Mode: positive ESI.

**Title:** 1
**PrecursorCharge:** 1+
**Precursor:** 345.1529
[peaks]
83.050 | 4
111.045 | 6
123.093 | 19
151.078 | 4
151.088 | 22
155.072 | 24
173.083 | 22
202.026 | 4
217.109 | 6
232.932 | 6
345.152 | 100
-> Tentative composition C14H26NaO8+. A better scan would help confirm this. RT 2.8 min.

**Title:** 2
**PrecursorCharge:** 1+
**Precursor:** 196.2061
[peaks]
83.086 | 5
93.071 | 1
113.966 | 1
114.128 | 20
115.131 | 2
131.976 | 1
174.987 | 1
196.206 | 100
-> [M+H]+ of C13H25N, probably N,N-Dicyclohexylmethylamine, CN(C1CCCCC1)C1CCCCC1. RT 2.8 min.
Peak formulas, by exact mass: 83.086 C6H11+ (*C1CCCCC1); 114.128 C7H16N+ (*N(C)C1CCCCC1); 196.206 C13H26N+ (precursor)
Structure candidates for C13H25N [M+H]+, most likely first: N,N-Dicyclohexylmethylamine, CN(C1CCCCC1)C1CCCCC1: 0.88; N-hept-6-enylcyclohexanamine, C=CCCCCCNC1CCCCC1: 0.05; not listed: 0.07

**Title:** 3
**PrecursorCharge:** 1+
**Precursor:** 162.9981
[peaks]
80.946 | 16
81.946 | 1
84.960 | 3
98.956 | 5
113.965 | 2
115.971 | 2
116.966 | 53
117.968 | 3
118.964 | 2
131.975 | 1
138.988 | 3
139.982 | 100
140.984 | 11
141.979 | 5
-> Likely inorganic or metal-containing ion. RT 2.9 min.

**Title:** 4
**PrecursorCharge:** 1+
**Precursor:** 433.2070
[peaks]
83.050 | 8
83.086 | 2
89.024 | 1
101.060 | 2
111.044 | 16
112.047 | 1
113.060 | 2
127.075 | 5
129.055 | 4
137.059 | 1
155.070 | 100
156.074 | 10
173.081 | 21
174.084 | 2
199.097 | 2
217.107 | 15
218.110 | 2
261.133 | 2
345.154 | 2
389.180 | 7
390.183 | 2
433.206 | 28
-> [M+H]+ of C20H32O10; best candidate, uncertain: 1,4,7,14,17,20-hexaoxacyclohexacosane-8,13,21,26-tetrone, O=C1CCCCC(=O)OCCOCCOC(=O)CCCCC(=O)OCCOCCO1. RT 2.8 min.
Peak formulas, by exact mass: 83.050 C5H7O+; 111.044 C6H7O2+; 127.075 C7H11O2+; 129.055 C6H9O3+; 155.070 C8H11O3+; 173.081 C8H13O4+; 217.107 C10H17O5+; 389.180 C18H29O9+ loss of C2H4O; 433.206 C20H33O10+ (precursor)
Structure candidates for C20H32O10 [M+H]+, most likely first: 1,4,7,14,17,20-hexaoxacyclohexacosane-8,13,21,26-tetrone, O=C1CCCCC(=O)OCCOCCOC(=O)CCCCC(=O)OCCOCCO1: 0.67; not listed: 0.33

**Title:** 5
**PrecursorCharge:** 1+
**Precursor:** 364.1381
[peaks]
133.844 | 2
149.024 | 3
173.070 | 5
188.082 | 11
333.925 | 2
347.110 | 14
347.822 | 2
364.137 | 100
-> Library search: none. Tentative formulas, best first: C13H22N3O9+ (72% of fragment height). Precursor loses NH3 to 347.110. RT 2.9 min.

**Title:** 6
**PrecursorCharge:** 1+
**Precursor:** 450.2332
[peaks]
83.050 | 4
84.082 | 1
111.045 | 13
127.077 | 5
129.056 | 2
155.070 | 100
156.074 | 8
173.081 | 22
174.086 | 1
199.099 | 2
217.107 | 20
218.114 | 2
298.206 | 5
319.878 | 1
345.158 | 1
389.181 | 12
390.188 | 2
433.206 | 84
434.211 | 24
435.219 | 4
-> [M+NH4]+ of C20H32O10, probably 1,4,7,14,17,20-hexaoxacyclohexacosane-8,13,21,26-tetrone, O=C1CCCCC(=O)OCCOCCOC(=O)CCCCC(=O)OCCOCCO1. Likely class: Carboxylic acids and derivatives. RT 2.8 min.
Peak formulas, by exact mass: 83.050 C5H7O+; 111.045 C6H7O2+; 127.077 C7H11O2+; 155.070 C8H11O3+; 173.081 C8H13O4+; 217.107 C10H17O5+; 389.181 C18H29O9+ loss of C2H7NO; 433.206 C20H33O10+ loss of NH3
Structure candidates for C20H32O10 [M+NH4]+, most likely first: 1,4,7,14,17,20-hexaoxacyclohexacosane-8,13,21,26-tetrone, O=C1CCCCC(=O)OCCOCCOC(=O)CCCCC(=O)OCCOCCO1: 0.74; not listed: 0.26

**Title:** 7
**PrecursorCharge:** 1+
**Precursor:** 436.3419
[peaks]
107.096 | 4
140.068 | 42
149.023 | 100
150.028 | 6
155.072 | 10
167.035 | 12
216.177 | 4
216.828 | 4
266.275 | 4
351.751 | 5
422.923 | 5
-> Tentative composition C26H46NO4+. RT 2.7 min.
Peak formulas, by exact mass: 149.023 C8H5O3+; 155.072 C8H11O3+; 167.035 C8H7O4+; 216.177 C15H22N+

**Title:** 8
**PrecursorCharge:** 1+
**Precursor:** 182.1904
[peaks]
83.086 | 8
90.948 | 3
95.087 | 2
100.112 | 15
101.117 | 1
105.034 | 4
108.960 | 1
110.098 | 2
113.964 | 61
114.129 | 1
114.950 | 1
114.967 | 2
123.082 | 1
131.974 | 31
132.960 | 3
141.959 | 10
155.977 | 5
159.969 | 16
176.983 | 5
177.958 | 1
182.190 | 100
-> Ion formula C12H24N+; adduct and structure open. RT 2.8 min.

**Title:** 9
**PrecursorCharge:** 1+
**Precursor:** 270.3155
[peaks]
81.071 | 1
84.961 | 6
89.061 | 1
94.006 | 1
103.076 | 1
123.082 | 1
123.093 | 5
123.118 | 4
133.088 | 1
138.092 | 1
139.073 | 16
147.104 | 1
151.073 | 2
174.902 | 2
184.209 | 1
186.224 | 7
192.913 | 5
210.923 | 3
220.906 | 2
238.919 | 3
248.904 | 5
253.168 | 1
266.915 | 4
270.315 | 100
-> Tentative composition C18H40N+. A better scan would help confirm this. RT 2.9 min.

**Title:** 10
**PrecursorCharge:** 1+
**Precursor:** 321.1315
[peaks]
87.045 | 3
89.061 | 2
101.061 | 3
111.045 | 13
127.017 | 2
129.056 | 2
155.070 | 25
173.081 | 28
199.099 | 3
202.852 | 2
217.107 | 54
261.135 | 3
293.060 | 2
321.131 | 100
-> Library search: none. Tentative formulas, best first: C17H21O6+ (87% of fragment height); C15H22NaO6+ (87% of fragment height); C12H21N2O8+ (87% of fragment height). Small ions: 87.045 C4H7O2+. RT 2.8 min.

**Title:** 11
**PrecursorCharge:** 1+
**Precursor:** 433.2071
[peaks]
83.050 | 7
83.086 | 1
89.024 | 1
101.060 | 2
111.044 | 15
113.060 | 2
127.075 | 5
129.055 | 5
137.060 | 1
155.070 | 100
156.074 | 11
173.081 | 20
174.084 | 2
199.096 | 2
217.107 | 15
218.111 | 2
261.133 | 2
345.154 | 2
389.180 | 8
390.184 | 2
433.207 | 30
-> [M+H]+ of C20H32O10; best candidate, uncertain: 1,4,7,14,17,20-hexaoxacyclohexacosane-8,13,21,26-tetrone, O=C1CCCCC(=O)OCCOCCOC(=O)CCCCC(=O)OCCOCCO1. RT 2.9 min.
Peak formulas, by exact mass: 83.050 C5H7O+; 111.044 C6H7O2+; 127.075 C7H11O2+; 129.055 C6H9O3+; 155.070 C8H11O3+; 173.081 C8H13O4+; 217.107 C10H17O5+; 389.180 C18H29O9+ loss of C2H4O; 433.207 C20H33O10+ (precursor)
Structure candidates for C20H32O10 [M+H]+, most likely first: 1,4,7,14,17,20-hexaoxacyclohexacosane-8,13,21,26-tetrone, O=C1CCCCC(=O)OCCOCCOC(=O)CCCCC(=O)OCCOCCO1: 0.67; not listed: 0.33

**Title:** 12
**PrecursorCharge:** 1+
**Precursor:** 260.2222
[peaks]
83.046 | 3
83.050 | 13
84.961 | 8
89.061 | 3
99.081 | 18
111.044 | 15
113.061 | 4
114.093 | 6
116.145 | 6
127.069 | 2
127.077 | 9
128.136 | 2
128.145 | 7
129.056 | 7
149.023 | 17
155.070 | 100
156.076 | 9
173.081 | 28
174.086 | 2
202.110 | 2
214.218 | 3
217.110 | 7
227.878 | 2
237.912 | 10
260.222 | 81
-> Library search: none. Formula: undetermined. Small ions: 128.145 C8H18N+, 116.145 C7H18N+. RT 2.8 min.

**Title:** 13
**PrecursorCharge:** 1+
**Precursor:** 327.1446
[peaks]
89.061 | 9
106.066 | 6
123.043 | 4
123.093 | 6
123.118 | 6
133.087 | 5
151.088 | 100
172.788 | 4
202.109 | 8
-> Tentative composition C16H23O7+. Another ion of the same compound would help confirm this. Much of the strong signal is not assigned to this ion. RT 2.9 min.

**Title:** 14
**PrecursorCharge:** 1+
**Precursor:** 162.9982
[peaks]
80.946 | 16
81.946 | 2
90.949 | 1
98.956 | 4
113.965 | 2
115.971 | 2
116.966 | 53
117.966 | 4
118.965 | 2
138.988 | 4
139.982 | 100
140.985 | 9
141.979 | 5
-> Likely inorganic or metal-containing ion. RT 2.8 min.

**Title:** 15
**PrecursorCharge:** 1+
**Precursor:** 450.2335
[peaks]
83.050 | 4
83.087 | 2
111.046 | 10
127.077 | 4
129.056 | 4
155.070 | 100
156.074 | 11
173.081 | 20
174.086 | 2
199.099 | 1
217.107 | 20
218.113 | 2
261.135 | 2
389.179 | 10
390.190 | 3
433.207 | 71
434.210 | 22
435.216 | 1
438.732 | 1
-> [M+NH4]+ of C20H32O10, probably 1,4,7,14,17,20-hexaoxacyclohexacosane-8,13,21,26-tetrone, O=C1CCCCC(=O)OCCOCCOC(=O)CCCCC(=O)OCCOCCO1. RT 2.9 min.
Peak formulas, by exact mass: 83.050 C5H7O+; 111.046 C6H7O2+; 155.070 C8H11O3+; 173.081 C8H13O4+; 217.107 C10H17O5+; 389.179 C18H29O9+ loss of C2H7NO; 433.207 C20H33O10+ loss of NH3
Structure candidates for C20H32O10 [M+NH4]+, most likely first: 1,4,7,14,17,20-hexaoxacyclohexacosane-8,13,21,26-tetrone, O=C1CCCCC(=O)OCCOCCOC(=O)CCCCC(=O)OCCOCCO1: 0.74; not listed: 0.26

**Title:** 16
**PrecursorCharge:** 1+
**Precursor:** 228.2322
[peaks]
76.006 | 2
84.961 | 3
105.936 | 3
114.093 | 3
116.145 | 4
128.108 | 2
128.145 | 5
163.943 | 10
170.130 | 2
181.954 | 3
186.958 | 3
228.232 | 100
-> Tentative composition C14H30NO+. A better scan would help confirm this. RT 2.8 min.

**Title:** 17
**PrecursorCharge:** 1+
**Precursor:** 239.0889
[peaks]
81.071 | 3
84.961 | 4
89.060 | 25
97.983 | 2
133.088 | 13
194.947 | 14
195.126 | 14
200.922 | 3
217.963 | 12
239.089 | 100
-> Ion formula C10H16NaO5+; adduct and structure open. Another ion of the same compound would help confirm this. RT 2.9 min.

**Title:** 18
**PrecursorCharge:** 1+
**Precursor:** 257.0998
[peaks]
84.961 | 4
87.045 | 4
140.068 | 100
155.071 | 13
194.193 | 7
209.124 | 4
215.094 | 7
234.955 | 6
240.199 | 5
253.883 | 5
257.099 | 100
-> Ion formula C10H18NaO6+; adduct and structure open. Another ion of the same compound would help confirm this. RT 2.9 min.

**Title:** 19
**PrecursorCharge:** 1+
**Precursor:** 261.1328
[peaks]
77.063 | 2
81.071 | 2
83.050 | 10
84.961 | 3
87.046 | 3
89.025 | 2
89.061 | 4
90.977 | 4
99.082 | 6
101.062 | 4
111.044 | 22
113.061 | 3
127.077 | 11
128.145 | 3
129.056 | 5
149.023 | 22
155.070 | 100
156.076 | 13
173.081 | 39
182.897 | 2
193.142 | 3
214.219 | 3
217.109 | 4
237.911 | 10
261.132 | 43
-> Reads as magnesium adduct ion (MgC12H19N3O2+). RT 2.8 min.

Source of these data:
Species: Homo sapiens
Instrument: Q Exactive
Study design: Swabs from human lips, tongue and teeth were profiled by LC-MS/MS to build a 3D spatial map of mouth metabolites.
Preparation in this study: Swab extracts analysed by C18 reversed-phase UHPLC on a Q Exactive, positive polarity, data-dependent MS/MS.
Method: C18 RP-UHPLC, Q Exactive, positive mode
Material: mouth swab
Title: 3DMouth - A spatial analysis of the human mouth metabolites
